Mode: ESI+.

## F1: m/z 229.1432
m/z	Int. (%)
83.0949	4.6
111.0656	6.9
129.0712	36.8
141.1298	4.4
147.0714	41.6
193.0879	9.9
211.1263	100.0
Best ion formula, uncertain: C12H21O4+. A better scan would help confirm this. Much of the strong signal is not assigned to this ion. Retention 8.8 min.

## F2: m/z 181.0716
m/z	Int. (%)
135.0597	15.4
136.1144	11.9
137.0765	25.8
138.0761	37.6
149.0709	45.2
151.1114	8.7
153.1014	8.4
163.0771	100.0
Best ion formula, uncertain: C7H9N4O2+. A better scan would help confirm this. Much of the strong signal is not assigned to this ion. Retention 8.7 min.

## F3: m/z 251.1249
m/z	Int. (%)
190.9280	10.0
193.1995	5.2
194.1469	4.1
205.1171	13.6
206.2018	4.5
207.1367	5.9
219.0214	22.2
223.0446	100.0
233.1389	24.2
Ion formula C12H20NaO4+; adduct and structure open. This ion alone may not settle the call. Much of the strong signal is not assigned to this ion. Retention 9.0 min.

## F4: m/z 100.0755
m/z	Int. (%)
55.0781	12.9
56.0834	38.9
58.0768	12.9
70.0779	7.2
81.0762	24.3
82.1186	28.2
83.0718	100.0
Best ion formula, uncertain: C5H10NO+. A better scan would help confirm this. Retention 8.8 min.

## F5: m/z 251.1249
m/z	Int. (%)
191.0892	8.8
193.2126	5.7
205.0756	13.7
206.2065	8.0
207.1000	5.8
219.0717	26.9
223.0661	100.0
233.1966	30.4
Best ion formula, uncertain: C12H20NaO4+. This ion alone may not settle the call. Much of the strong signal is not assigned to this ion. Retention 9.1 min.

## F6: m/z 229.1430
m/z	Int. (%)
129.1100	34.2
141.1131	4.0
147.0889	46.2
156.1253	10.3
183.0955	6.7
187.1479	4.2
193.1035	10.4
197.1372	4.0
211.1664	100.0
Best ion formula, uncertain: C12H21O4+. A better scan would help confirm this. Much of the strong signal is not assigned to this ion. Retention 9.1 min.

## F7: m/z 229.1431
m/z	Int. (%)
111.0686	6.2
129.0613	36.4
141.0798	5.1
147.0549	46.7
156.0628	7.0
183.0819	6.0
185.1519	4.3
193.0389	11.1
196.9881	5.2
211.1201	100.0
Ion formula C12H21O4+; adduct and structure open. A better scan would help confirm this. Much of the strong signal is not assigned to this ion. Retention 9.0 min.

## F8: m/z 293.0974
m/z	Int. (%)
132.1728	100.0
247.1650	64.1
Best ion formula, uncertain: C10H17N2O8+. This ion alone may not settle the call. Much of the strong signal is not assigned to this ion. Retention 9.0 min.

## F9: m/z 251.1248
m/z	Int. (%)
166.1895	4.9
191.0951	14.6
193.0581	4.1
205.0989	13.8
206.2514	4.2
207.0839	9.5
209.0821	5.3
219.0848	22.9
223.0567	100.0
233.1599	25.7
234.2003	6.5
Best ion formula, uncertain: C12H20NaO4+. This ion alone may not settle the call. Much of the strong signal is not assigned to this ion. Retention 9.1 min.

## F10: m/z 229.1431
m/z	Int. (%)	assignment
111.0721	7.1
129.0909	34.9	C7H13O2+
147.0318	41.7
193.1725	12.6
196.9697	4.5
211.1333	100.0	C12H19O3+ loss of H2O
Ion C12H21O4+, likely [M+H]+ of C12H20O4; structure open. A better scan would help confirm this. Retention 8.8 min.

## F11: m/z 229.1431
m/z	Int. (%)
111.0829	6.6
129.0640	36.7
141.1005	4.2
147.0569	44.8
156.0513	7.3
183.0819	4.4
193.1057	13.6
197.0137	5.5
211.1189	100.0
Ion formula C12H21O4+; adduct and structure open. A better scan would help confirm this. Much of the strong signal is not assigned to this ion. Retention 9.1 min.

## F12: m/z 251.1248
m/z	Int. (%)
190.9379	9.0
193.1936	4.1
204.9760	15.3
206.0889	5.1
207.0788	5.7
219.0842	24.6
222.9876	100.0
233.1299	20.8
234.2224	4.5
Best ion formula, uncertain: C12H20NaO4+. This ion alone may not settle the call. Much of the strong signal is not assigned to this ion. Retention 9.1 min.

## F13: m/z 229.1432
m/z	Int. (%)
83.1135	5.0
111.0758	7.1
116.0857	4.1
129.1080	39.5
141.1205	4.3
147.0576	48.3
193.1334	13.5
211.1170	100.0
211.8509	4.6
Ion formula C12H21O4+; adduct and structure open. A better scan would help confirm this. Much of the strong signal is not assigned to this ion. Retention 8.7 min.

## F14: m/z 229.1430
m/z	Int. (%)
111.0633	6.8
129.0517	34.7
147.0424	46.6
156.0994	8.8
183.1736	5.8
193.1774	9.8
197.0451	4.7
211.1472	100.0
Best ion formula, uncertain: C12H21O4+. A better scan would help confirm this. Much of the strong signal is not assigned to this ion. Retention 9.1 min.

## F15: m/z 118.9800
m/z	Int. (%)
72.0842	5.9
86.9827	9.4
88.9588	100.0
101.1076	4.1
Reads as inorganic or metal-containing ion. A better scan would help confirm this. Retention 8.8 min.

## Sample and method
Instrument: LTQ Orbitrap Velos (Thermo Scientific)
Run type: pooled QC
Data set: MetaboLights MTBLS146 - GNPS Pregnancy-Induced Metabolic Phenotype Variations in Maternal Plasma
